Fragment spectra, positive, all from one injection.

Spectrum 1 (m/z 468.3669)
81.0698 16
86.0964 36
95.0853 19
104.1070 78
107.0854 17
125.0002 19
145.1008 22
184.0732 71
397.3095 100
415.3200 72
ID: Tentative formulas, best first: C27H50NO5+ (score 0.74, explains 96%). Assuming C27H50NO5+: peaks explained: 415.3200 C27H43O3+, 397.3095 C27H41O2+, 145.1008 C11H13+, 107.0854 C8H11+, 95.0853 C7H11+, 81.0698 C6H9+. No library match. Eluted at 6.9 min.

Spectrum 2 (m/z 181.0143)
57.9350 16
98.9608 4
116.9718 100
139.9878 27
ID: Likely inorganic or metal-containing ion. Estimated probability 0.80. Eluted at 7.3 min.

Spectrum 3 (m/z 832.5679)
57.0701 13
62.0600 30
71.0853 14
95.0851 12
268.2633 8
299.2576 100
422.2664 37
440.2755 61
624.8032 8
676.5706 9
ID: Low-mass fragments fit 95.0851 C7H11+, 71.0853 C5H11+, 62.0600 C2H8NO+, 57.0701 C4H9+. Formula: undetermined. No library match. Eluted at 7.1 min.

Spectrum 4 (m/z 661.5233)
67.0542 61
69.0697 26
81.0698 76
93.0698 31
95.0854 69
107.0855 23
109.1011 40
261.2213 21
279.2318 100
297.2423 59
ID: Best ion formula, uncertain: C37H73O9+. Another ion of the same compound would help confirm this. Estimated probability 0.77. Eluted at 7.1 min.
Fragment ions: 67.0542 C5H7+; 69.0697 C5H9+; 81.0698 C6H9+; 93.0698 C7H9+; 95.0854 C7H11+; 107.0855 C8H11+; 109.1011 C8H13+; 261.2213 C18H29O+; 279.2318 C18H31O2+; 297.2423 C18H33O3+

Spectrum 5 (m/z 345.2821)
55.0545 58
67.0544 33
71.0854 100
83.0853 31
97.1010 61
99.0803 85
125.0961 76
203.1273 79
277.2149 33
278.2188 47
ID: Best ion formula, uncertain: C19H38NO4+. The selected precursor is its M+1 isotope peak. Estimated probability 0.70. Eluted at 7.2 min.

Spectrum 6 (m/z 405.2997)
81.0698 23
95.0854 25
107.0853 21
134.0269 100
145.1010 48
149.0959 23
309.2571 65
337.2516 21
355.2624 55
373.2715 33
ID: Ion formula C25H41O4+; adduct and structure open. Estimated probability 0.99. Eluted at 7.4 min.
Fragment ions: 81.0698 C6H9+; 95.0854 C7H11+; 107.0853 C8H11+; 145.1010 C11H13+; 149.0959 C10H13O+; 309.2571 C23H33+ (loss of C2H8O4); 337.2516 C24H33O+ (loss of CH8O3); 355.2624 C24H35O2+ (loss of CH6O2)

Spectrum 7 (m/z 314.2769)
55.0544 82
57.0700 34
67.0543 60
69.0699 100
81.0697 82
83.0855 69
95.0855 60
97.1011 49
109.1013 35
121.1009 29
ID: C19H37O3+; most likely C19H36O3 as [M+H]+. No structure assigned. The selected precursor is its M+1 isotope peak. Estimated probability 0.92. Eluted at 7.0 min.

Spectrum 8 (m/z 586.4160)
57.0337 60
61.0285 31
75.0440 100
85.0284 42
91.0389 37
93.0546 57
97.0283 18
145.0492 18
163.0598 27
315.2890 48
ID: Best ion formula, uncertain: C28H60NO11+. Estimated probability 0.69. Eluted at 7.5 min.
Fragment ions: 57.0337 C3H5O+; 61.0285 C2H5O2+; 75.0440 C3H7O2+; 85.0284 C4H5O2+; 91.0389 C3H7O3+; 93.0546 C3H9O3+; 97.0283 C5H5O2+; 145.0492 C6H9O4+; 163.0598 C6H11O5+; 315.2890 C19H39O3+

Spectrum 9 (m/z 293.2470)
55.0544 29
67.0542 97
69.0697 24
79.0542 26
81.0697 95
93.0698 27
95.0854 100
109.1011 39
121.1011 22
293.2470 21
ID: Tentatively the lipid FA 18:3 methyl ester (C19H32O2, [M+H]+). Estimated probability 0.58. Eluted at 7.3 min.
Fragment ions: 55.0544 C4H7+; 67.0542 C5H7+; 69.0697 C5H9+; 79.0542 C6H7+; 81.0697 C6H9+; 93.0698 C7H9+; 95.0854 C7H11+; 109.1011 C8H13+; 121.1011 C9H13+; 293.2470 C19H33O2+ (precursor)

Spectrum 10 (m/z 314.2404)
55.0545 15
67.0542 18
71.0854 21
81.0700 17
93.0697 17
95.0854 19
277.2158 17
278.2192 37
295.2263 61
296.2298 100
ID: C18H33O4+; most likely C18H32O4 as [M+H]+. No structure assigned. The selected precursor is its M+1 isotope peak. Estimated probability 0.85. Eluted at 6.9 min.

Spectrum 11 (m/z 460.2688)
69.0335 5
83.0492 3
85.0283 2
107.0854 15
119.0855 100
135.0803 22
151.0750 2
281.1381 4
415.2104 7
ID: Best ion formula, uncertain: C26H38NO6+. This scan alone may not settle the call. Estimated probability 0.82. Eluted at 7.2 min.
Fragment ions: 69.0335 C4H5O+; 107.0854 C8H11+; 119.0855 C9H11+; 135.0803 C9H11O+; 415.2104 C24H31O6+ (loss of C2H7N)

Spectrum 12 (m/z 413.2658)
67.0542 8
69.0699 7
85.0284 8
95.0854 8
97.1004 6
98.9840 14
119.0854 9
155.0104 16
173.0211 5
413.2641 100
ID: Best ion formula, uncertain: C24H38NaO4+. This scan alone may not settle the call. Estimated probability 0.69. Eluted at 7.1 min.
Chance of each structure for C24H38O4 [M+Na]+: 3a,7k-chenodeoxy-cholic-acid, CC(CCC(=O)O)C1CCC2C3C(=O)CC4CC(O)CCC4(C)C3CCC12C, p=0.21; 12-Ketolithocholic acid, CC(CCC(=O)O)C1CCC2C3CCC4CC(O)CCC4(C)C3CC(=O)C12C, p=0.04; not listed, p=0.75
Fragment ions: 67.0542 C5H7+; 69.0699 C5H9+; 85.0284 C4H5O2+; 95.0854 C7H11+; 97.1004 C7H13+; 119.0854 C9H11+; 173.0211 C8H6NaO3+; 413.2641 C24H38NaO4+ (precursor)

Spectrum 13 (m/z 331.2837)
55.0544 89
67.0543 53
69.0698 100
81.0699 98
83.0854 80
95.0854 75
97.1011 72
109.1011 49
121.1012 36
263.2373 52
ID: [M+H]+ of C19H38O4; a weak lead is methyl 10,18-dihydroxyoctadecanoate, COC(=O)CCCCCCCCC(O)CCCCCCCCO or something close to it. Estimated probability 0.51. Eluted at 7.0 min.
Chance of each structure for C19H38O4 [M+H]+: methyl 9,18-dihydroxyoctadecanoate, COC(=O)CCCCCCCC(O)CCCCCCCCCO, p=0.18; methyl 10,18-dihydroxyoctadecanoate, COC(=O)CCCCCCCCC(O)CCCCCCCCO, p=0.16; methyl 9,10-dihydroxyoctadecanoate, CCCCCCCCC(O)C(O)CCCCCCCC(=O)OC, p=0.04; not listed, p=0.62
Fragment ions: 55.0544 C4H7+; 67.0543 C5H7+; 69.0698 C5H9+; 81.0699 C6H9+; 83.0854 C6H11+; 95.0854 C7H11+; 97.1011 C7H13+; 109.1011 C8H13+; 121.1012 C9H13+; 263.2373 C18H31O+ (loss of CH8O3)

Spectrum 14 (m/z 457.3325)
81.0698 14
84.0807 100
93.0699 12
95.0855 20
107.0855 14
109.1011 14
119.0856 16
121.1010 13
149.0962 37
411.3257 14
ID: Low-mass fragments fit 149.0962 C10H13O+, 121.1010 C9H13+, 119.0856 C9H11+, 109.1011 C8H13+, 107.0855 C8H11+, 95.0855 C7H11+, 93.0699 C7H9+, 84.0807 C5H10N+, 81.0698 C6H9+. Commonly read as 84.0807 (lysine or pipecolate immonium), though other structures fit. Formula: undetermined. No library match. Eluted at 6.9 min.

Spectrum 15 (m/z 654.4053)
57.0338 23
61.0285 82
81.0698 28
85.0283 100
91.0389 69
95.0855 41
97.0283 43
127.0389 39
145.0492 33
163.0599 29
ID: Best ion formula, uncertain: C31H60NO13+. Estimated probability 0.54. Eluted at 7.3 min.
Chance of each structure for C31H56O13 [M+NH4]+: COC(=O)CCCCCCCC=CCCCCCCC(C)OC1OC(CO)C(O)C(O)C1OC1OC(CO)C(O)C(O)C1O, p=0.11; not listed, p=0.89
Fragment ions: 57.0338 C3H5O+; 61.0285 C2H5O2+; 81.0698 C6H9+; 85.0283 C4H5O2+; 91.0389 C3H7O3+; 95.0855 C7H11+; 97.0283 C5H5O2+; 127.0389 C6H7O3+; 145.0492 C6H9O4+; 163.0599 C6H11O5+

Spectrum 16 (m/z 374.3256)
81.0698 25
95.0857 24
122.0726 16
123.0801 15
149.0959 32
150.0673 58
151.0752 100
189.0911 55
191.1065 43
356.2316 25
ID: Best ion formula, uncertain: C21H44NO4+. This scan alone may not settle the call. Estimated probability 0.88. Eluted at 7.4 min.
Fragment ions: 81.0698 C6H9+; 95.0857 C7H11+; 122.0726 C8H10O+•; 123.0801 C8H11O+; 149.0959 C10H13O+; 151.0752 C9H11O2+

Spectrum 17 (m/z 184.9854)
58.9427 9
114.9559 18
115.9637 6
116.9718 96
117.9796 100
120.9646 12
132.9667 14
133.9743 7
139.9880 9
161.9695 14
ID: Likely inorganic or metal-containing ion. Estimated probability 0.80. Eluted at 7.5 min.

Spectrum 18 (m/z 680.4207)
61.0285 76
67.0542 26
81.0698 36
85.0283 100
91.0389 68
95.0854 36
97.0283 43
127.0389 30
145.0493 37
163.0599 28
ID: Best ion formula, uncertain: C33H62NO13+. Eluted at 7.5 min.
Fragment ions: 61.0285 C2H5O2+; 67.0542 C5H7+; 81.0698 C6H9+; 85.0283 C4H5O2+; 91.0389 C3H7O3+; 95.0854 C7H11+; 97.0283 C5H5O2+; 127.0389 C6H7O3+; 145.0493 C6H9O4+; 163.0599 C6H11O5+

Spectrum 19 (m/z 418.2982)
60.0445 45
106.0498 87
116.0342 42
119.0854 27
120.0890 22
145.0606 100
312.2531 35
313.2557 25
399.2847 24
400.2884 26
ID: Best ion formula, uncertain: C21H41N2O6+. The selected precursor is its M+1 isotope peak. Estimated probability 0.64. Eluted at 7.3 min.

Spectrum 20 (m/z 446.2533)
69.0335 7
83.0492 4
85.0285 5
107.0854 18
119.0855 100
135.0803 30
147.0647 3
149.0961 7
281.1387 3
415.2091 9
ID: C25H36NO6+; most likely C25H32O6 as [M+NH4]+. No structure assigned. Estimated probability 0.88. Eluted at 7.2 min.
Chance of each structure for C25H32O6 [M+NH4]+: Cc1ccc(C2OC(C(O)CO)C3OC(c4ccc(C)c(C)c4)OC(C)C3O2)cc1C, p=0.13; Cc1ccc(C2OC3COC(c4ccc(C(C)C)cc4)OC3C(C(O)CO)O2)cc1C, p=0.09; Cc1ccc(C2OCC3OC(c4ccc(C(C)C)cc4)OC(C(O)CO)C3O2)cc1C, p=0.05; not listed, p=0.73
Fragment ions: 69.0335 C4H5O+; 85.0285 C4H5O2+; 107.0854 C8H11+; 119.0855 C9H11+; 135.0803 C9H11O+; 149.0961 C10H13O+

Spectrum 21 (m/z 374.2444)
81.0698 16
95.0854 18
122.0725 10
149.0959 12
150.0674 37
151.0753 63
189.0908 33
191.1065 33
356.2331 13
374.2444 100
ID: Neutral losses: H2O to 356.2331. Tentative formulas, best first: C21H32N3O3+ (score 0.59, explains 100%). Top candidate: [M+H]+ of C21H31N3O3. Assuming C21H32N3O3+: fragments: 356.2331 C21H30N3O2+, 191.1065 C12H15O2+, 189.0908 C12H13O2+, 151.0753 C9H11O2+, 149.0959 C10H13O+, 95.0854 C7H11+, 81.0698 C6H9+. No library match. Eluted at 7.4 min.

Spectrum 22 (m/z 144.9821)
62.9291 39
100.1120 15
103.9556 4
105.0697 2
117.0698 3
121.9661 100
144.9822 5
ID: Likely inorganic or metal-containing ion. Estimated probability 0.80. Eluted at 7.1 min.

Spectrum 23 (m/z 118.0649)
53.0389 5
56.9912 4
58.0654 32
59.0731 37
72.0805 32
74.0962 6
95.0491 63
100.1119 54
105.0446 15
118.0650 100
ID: Ion formula C8H8N+; adduct and structure open. Eluted at 7.2 min.

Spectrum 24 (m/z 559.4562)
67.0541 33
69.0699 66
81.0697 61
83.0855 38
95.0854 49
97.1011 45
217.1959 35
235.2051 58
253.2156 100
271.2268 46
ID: Tentative formulas, best first: C32H63O7+ (score 0.89, explains 95%). Top candidate: [M+H]+ of C32H62O7. Assuming C32H63O7+: fragments: 271.2268 C16H31O3+, 253.2156 C16H29O2+, 235.2051 C16H27O+, 97.1011 C7H13+, 95.0854 C7H11+, 83.0855 C6H11+, 81.0697 C6H9+, 69.0699 C5H9+, 67.0541 C5H7+. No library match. Eluted at 7.2 min.

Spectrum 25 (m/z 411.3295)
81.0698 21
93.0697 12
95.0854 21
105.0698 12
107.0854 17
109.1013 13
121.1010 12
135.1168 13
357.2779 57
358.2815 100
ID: Low-mass fragments fit 135.1168 C10H15+, 121.1010 C9H13+, 109.1013 C8H13+, 107.0854 C8H11+, 105.0698 C8H9+, 95.0854 C7H11+, 93.0697 C7H9+, 81.0698 C6H9+. Formula: undetermined. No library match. Eluted at 6.8 min.

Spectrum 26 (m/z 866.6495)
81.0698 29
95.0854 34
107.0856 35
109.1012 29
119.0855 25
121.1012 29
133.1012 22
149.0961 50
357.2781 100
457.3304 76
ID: Low-mass fragments fit 149.0961 C10H13O+, 133.1012 C10H13+, 121.1012 C9H13+, 119.0855 C9H11+, 109.1012 C8H13+, 107.0856 C8H11+, 95.0854 C7H11+, 81.0698 C6H9+. Formula: undetermined. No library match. Eluted at 6.9 min.

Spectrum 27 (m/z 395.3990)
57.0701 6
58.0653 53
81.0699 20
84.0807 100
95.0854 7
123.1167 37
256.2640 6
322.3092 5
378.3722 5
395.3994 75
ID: [M+H]+ of C25H50N2O; probably N-(2,2,6,6-tetramethylpiperidin-4-yl)hexadecanamide, CCCCCCCCCCCCCCCC(=O)NC1CC(C)(C)NC(C)(C)C1 or a near isomer. Likely class: Fatty Acyls. Estimated probability 0.71. Eluted at 7.0 min.
Chance of each structure for C25H50N2O [M+H]+: N-(2,2,6,6-tetramethylpiperidin-4-yl)hexadecanamide, CCCCCCCCCCCCCCCC(=O)NC1CC(C)(C)NC(C)(C)C1, p=0.71; not listed, p=0.29
Fragment ions: 57.0701 C4H9+; 58.0653 C3H8N+; 81.0699 C6H9+; 84.0807 C5H10N+; 95.0854 C7H11+; 123.1167 C9H15+; 256.2640 C16H34NO+; 322.3092 C21H40NO+ (loss of C4H11N); 378.3722 C25H48NO+ (loss of NH3); 395.3994 C25H51N2O+ (precursor)

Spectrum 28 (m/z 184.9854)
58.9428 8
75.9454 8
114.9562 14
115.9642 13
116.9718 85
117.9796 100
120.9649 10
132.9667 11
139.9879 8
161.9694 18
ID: Likely inorganic or metal-containing ion. Estimated probability 0.80. Eluted at 7.0 min.

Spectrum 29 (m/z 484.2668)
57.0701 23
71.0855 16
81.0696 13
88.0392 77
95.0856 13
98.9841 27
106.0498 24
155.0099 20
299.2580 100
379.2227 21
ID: Tentatively the lipid LPS 15:0 (C21H42NO9P, [M+H]+). Estimated probability 0.60. Eluted at 7.4 min.
Fragment ions: 57.0701 C4H9+; 71.0855 C5H11+; 81.0696 C6H9+; 88.0392 C3H6NO2+; 95.0856 C7H11+; 98.9841 H4O4P+; 106.0498 C3H8NO3+; 155.0099 C3H8O5P+; 299.2580 C18H35O3+; 379.2227 C18H36O6P+

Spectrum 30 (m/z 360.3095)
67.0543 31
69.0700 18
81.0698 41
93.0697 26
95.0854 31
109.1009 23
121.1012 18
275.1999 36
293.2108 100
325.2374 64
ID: Low-mass fragments fit 121.1012 C9H13+, 109.1009 C8H13+, 95.0854 C7H11+, 93.0697 C7H9+, 81.0698 C6H9+, 69.0700 C5H9+, 67.0543 C5H7+. Formula: undetermined. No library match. Eluted at 6.9 min.

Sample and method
Sample origin: Mus musculus
Instrument: Q Exactive
Preparation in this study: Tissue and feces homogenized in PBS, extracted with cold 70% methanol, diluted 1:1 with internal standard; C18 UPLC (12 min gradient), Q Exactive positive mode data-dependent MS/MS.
Material: feces
Genotype: heterozygous Baat knockout
Extract: 70% methanol
Study: BAAT knockout mouse metabolome
